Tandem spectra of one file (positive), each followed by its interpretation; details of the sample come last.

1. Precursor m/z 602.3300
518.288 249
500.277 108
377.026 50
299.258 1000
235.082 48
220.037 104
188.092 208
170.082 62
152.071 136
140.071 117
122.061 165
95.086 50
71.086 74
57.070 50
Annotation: Fragments with one fitting formula: 170.082 C8H12NO3+, 152.071 C8H10NO2+, 122.061 C7H8NO+, 71.086 C5H11+. Candidate ion formulas, none certain: C31H49NNaO9+, score 0.46. Observed at 284 s.

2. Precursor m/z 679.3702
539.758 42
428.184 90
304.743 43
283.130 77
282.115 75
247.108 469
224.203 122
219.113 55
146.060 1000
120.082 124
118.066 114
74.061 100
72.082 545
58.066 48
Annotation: Fragments with one fitting formula: 120.082 C8H10N+, 118.066 C8H8N+, 72.082 C4H10N+. Observed at 290 s.

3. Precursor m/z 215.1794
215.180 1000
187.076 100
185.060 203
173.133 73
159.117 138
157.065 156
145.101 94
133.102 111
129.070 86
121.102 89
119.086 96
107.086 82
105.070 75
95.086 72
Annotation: Ion formula probably C16H23+. Observed at 297 s.
Annotated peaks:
  95.086: C7H11+
  105.070: C8H9+
  107.086: C8H11+
  119.086: C9H11+ (C7H12 lost)
  121.102: C9H13+ (C7H10 lost)
  129.070: C10H9+ (C6H14 lost)
  133.102: C10H13+ (C6H10 lost)
  145.101: C11H13+ (C5H10 lost)
  159.117: C12H15+ (C4H8 lost)
  173.133: C13H17+ (C3H6 lost)
  215.180: C16H23+ precursor

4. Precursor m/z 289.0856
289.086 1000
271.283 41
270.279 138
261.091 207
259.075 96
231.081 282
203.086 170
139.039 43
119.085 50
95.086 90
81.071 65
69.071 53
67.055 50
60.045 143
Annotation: Ion formula probably C19H13O3+. This scan alone may not settle the call. Observed at 287 s.
Annotated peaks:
  139.039: C7H7O3+
  203.086: C16H11+ (C3H2O3 lost)
  231.081: C17H11O+ (C2H2O2 lost)
  259.075: C18H11O2+ (CH2O lost)
  261.091: C18H13O2+ (CO lost)
  289.086: C19H13O3+ precursor

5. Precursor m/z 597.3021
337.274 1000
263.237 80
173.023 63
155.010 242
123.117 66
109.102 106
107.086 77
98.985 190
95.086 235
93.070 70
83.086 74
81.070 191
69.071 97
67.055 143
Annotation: Tentatively the lipid LPI 18:2 (C27H49O12P, [M+H]+). Observed at 294 s.
Annotated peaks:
  67.055: C5H7+
  69.071: C5H9+
  81.070: C6H9+
  83.086: C6H11+
  93.070: C7H9+
  95.086: C7H11+
  98.985: H4O4P+
  107.086: C8H11+
  109.102: C8H13+
  123.117: C9H15+
  155.010: C3H8O5P+
  173.023: C3H10O6P+
  263.237: C18H31O+
  337.274: C21H37O3+

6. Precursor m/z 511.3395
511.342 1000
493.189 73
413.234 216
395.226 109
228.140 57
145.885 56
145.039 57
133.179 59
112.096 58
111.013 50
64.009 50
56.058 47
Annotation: Ion formula probably C30H48NaO5+. This ion alone may not settle the call. Observed at 286 s.

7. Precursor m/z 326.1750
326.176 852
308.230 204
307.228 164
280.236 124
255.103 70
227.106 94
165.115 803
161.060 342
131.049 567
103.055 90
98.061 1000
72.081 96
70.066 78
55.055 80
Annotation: [M+H]+ of C20H23NO3; best candidate, uncertain: O=C(C=CC=CCCC=Cc1ccc2c(c1)OCO2)N1CCCC1. Class: Benzodioxoles. Observed at 301 s.
Candidates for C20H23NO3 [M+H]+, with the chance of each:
  O=C(C=CC=CCCC=Cc1ccc2c(c1)OCO2)N1CCCC1 (0.70)
  something else (0.30)
Annotated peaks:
  55.055: C4H7+
  70.066: C4H8N+
  72.081: C4H10N+
  98.061: C5H8NO+
  103.055: C8H7+
  131.049: C9H7O+
  161.060: C10H9O2+
  165.115: C10H15NO+•
  255.103: C16H15O3+ (C4H9N lost)
  326.176: C20H24NO3+ precursor

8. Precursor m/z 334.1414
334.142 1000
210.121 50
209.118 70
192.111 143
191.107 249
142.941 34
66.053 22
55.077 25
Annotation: [M+Na]+ of C19H21NO3; best candidate, uncertain: Piperettine, O=C(C=CC=CC=Cc1ccc2c(c1)OCO2)N1CCCCC1. This ion alone may not settle the call. Observed at 297 s.
Annotated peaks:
  191.107: C12H15O2+
  209.118: C12H17O3+
  334.142: C19H21NNaO3+ precursor

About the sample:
Species: Homo sapiens
Mass spectrometer: Q Exactive
Study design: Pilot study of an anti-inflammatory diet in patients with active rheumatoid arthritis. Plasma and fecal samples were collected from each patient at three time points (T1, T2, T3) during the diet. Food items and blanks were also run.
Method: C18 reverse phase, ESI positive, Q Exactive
Time: visit T2
Treatment: anti-inflammatory diet
Clinical group: rheumatoid arthritis
Material: feces
Extract: methanol-water (1:1)
Title: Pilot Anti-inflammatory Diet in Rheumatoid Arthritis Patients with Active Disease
